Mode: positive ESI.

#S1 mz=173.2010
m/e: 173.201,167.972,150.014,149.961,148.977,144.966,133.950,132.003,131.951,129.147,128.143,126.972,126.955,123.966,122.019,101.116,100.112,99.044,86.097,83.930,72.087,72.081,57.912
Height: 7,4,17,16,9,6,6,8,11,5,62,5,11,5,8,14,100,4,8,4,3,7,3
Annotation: Losses from the precursor: C2H7N to 128.143. Tentative composition C10H25N2+. The call may need more than this one scan. Confidence 0.84. It comes off at 5 s.
Structure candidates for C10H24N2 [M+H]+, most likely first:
- 1-N,1-N,3-N-triethylbutane-1,3-diamine, CCNC(C)CCN(CC)CC, p=0.10
- none of these, p=0.90

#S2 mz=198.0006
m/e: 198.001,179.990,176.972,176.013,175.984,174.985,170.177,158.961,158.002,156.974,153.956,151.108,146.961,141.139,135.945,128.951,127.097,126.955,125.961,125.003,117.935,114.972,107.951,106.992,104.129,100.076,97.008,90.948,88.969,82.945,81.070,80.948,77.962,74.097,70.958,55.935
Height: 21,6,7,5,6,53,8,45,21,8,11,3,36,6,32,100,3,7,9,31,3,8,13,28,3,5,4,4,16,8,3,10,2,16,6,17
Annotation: Formula: undetermined. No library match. It comes off at 15 s.

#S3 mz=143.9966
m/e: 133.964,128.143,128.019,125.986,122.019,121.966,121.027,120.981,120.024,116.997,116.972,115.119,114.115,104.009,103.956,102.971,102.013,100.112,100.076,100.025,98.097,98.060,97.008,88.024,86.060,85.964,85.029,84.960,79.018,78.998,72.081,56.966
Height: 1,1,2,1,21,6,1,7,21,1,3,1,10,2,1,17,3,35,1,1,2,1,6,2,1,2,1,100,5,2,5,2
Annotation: Low-mass fragments fit 79.018 C5H3O+. Formula: undetermined. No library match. It comes off at 71 s.

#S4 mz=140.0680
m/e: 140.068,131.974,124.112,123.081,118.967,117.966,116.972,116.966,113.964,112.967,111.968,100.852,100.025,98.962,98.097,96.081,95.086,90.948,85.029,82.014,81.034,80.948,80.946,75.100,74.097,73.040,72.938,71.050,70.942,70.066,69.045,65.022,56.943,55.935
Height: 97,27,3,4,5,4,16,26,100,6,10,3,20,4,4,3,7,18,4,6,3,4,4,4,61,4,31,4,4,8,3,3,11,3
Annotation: Formula: undetermined. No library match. It comes off at 73 s.

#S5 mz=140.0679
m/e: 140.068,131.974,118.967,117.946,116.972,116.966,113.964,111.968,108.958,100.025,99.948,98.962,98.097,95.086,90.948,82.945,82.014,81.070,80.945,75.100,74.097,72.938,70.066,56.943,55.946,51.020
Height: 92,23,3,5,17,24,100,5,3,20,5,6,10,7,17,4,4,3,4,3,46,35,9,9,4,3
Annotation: Formula: undetermined. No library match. It comes off at 105 s.

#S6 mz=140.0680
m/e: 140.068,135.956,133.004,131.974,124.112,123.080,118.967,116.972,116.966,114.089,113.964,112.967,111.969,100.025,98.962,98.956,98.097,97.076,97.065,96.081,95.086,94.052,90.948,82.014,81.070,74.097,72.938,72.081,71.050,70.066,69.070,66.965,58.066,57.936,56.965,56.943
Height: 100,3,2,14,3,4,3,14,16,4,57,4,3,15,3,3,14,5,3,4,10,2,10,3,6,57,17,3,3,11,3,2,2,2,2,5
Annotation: Tentative composition C5H11NNaO2+. The call may need more than this one scan. Some main peaks are unassigned, so the spectrum may be mixed. It comes off at 136 s.

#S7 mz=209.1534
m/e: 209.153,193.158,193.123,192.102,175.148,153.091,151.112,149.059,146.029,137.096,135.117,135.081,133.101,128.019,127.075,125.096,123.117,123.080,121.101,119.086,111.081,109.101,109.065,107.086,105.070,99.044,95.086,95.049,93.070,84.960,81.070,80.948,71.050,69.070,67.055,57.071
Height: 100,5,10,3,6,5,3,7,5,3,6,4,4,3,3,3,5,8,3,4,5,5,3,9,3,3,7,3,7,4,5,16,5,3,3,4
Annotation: Losses from the precursor: C4H8 to 153.091. Assigned ions: 193.123 C12H17O2+, 107.086 C8H11+. Tentative composition C13H21O2+. Confidence 0.86. It comes off at 152 s.
Structure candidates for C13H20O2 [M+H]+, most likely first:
- CC(=O)C=CC12OC1(C)CCCC2(C)C, p=0.25
- Carvyl propionate, C=C(C)C1CC=C(C)C(OC(=O)CC)C1, p=0.03
- none of these, p=0.72

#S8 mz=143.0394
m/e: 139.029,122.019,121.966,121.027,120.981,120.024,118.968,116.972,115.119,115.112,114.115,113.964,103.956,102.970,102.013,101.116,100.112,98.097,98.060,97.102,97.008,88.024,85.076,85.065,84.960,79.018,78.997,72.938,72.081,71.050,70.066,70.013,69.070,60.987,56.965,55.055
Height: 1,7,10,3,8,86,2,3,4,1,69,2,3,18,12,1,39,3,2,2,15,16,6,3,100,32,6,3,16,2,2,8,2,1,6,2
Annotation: Formula: undetermined. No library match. It comes off at 157 s.

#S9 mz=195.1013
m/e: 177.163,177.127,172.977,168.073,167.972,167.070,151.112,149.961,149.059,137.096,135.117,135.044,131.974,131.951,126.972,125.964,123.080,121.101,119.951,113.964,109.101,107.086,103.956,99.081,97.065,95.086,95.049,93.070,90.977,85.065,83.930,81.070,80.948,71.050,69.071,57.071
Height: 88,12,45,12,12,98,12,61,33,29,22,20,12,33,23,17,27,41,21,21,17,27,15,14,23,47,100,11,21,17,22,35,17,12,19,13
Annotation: Losses from the precursor: C2H4 to 167.070, CO2 to 151.112, C2H6O to 149.059, C3H2O3 to 109.101. Fragments: 167.070 C9H11O3+, 149.059 C9H9O2+, 137.096 C9H13O+, 95.086 C7H11+, 95.049 C6H7O+, 81.070 C6H9+. Ion C11H15O3+, likely [M+H]+ of C11H14O3; structure open. Confidence 0.76. It comes off at 160 s.
Structure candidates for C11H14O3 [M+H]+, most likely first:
- Ethyl 4-ethoxybenzoate, CCOC(=O)c1ccc(OCC)cc1, p=0.14
- none of these, p=0.86

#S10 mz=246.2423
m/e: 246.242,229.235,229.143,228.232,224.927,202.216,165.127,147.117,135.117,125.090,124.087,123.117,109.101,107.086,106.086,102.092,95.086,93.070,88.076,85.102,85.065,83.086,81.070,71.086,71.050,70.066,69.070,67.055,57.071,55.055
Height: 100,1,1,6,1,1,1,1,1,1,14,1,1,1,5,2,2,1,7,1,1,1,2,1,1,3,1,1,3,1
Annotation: Losses from the precursor: H2O to 228.232. Main product ions: 228.232 C14H30NO+, 95.086 C7H11+, 81.070 C6H9+, 57.071 C4H9+. The ion is C14H32NO2+. Confidence 1.00. It comes off at 171 s.

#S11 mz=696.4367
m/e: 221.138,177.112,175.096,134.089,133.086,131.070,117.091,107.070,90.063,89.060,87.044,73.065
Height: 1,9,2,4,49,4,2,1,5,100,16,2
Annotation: Fragment formulas: 177.112 C8H17O4+, 133.086 C6H13O3+, 131.070 C6H11O3+, 89.060 C4H9O2+, 87.044 C4H7O2+. Likely HO-PEG15-OH, OCCOCCOCCOCCOCCOCCOCCOCCOCCOCCOCCOCCOCCOCCOCCO (C30H62O16, [M+NH4]+). Confidence 0.89. It comes off at 172 s.
Structure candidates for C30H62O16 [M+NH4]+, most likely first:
- HO-PEG15-OH, OCCOCCOCCOCCOCCOCCOCCOCCOCCOCCOCCOCCOCCOCCOCCO, p=0.89
- none of these, p=0.11

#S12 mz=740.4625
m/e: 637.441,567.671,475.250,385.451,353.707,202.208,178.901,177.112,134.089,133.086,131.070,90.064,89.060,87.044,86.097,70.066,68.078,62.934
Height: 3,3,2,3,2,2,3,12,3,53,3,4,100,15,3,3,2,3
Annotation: Peaks explained: 133.086 C6H13O3+, 89.060 C4H9O2+. Likely HO-PEG16-OH, OCCOCCOCCOCCOCCOCCOCCOCCOCCOCCOCCOCCOCCOCCOCCOCCO (C32H66O17, [M+NH4]+). Confidence 0.83. It comes off at 176 s.
Structure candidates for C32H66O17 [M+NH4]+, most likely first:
- HO-PEG16-OH, OCCOCCOCCOCCOCCOCCOCCOCCOCCOCCOCCOCCOCCOCCOCCOCCO, p=0.83
- none of these, p=0.17

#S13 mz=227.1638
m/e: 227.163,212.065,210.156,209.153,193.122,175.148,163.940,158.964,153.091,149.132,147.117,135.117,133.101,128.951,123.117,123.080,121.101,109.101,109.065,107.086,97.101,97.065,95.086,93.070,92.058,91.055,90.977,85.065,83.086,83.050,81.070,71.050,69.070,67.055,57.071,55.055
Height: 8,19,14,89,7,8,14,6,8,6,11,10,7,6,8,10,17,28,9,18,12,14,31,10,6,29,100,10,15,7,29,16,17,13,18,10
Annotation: Losses from the precursor: H2O to 209.153. Peaks explained: 209.153 C13H21O2+, 95.086 C7H11+. Ion C13H23O3+, likely [M+H]+ of C13H22O3; structure open. Confidence 0.92. It comes off at 179 s.

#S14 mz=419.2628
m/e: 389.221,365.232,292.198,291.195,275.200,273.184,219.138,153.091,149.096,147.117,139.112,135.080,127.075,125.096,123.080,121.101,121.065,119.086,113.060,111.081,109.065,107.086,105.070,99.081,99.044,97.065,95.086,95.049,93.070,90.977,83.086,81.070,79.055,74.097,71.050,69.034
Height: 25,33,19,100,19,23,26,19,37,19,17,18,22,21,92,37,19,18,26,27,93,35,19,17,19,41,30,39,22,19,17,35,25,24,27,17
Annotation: Losses from the precursor: 3 H2O to 365.232. Fragments: 123.080 C8H11O+, 109.065 C7H9O+. Tentative composition C21H39O8+. Confidence 0.59. It comes off at 185 s.
Structure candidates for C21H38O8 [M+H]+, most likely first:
- erythronolide A, CCC1OC(=O)C(C)C(O)C(C)C(O)C(C)(O)CC(C)C(=O)C(C)C(O)C1(C)O, p=0.14
- 6-Deoxy-8,17-dihydroxyerythronolide B, CCC1OC(=O)C(C)C(O)C(C)C(O)C(C)CC(O)(CO)C(=O)C(C)C(O)C1C, p=0.08
- none of these, p=0.78

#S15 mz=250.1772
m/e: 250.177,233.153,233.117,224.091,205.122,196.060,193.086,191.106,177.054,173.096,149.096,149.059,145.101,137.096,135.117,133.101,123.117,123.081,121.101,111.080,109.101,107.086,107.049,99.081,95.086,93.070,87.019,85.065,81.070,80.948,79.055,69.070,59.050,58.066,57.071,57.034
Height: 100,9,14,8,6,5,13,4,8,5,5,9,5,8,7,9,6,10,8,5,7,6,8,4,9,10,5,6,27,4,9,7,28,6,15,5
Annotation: Tentatively 13-aminotridec-8-enoic acid, NCCCCC=CCCCCCCC(=O)O or a related isomer (C13H25NO2, [M+Na]+). Class: Fatty Acyls. Another ion of the same compound would help confirm this. Confidence 0.60. It comes off at 188 s.

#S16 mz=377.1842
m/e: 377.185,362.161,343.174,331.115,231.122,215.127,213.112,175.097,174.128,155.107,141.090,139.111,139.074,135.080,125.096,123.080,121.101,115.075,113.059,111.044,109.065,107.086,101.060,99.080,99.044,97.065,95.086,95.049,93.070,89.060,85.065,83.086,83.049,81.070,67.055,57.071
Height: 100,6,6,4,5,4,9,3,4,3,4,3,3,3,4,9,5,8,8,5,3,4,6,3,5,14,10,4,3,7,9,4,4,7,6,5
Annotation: Low-mass fragments fit 123.080 C8H11O+, 113.059 C6H9O2+, 97.065 C6H9O+, 95.086 C7H11+, 85.065 C5H9O+. Candidate ion formulas, none certain: C15H29N4O5S+ (score 0.24, explains 91%). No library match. It comes off at 191 s.

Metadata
Mass spectrometer: Q Exactive
Run type: blank
Project: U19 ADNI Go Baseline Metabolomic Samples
Tags: plasma
Accession: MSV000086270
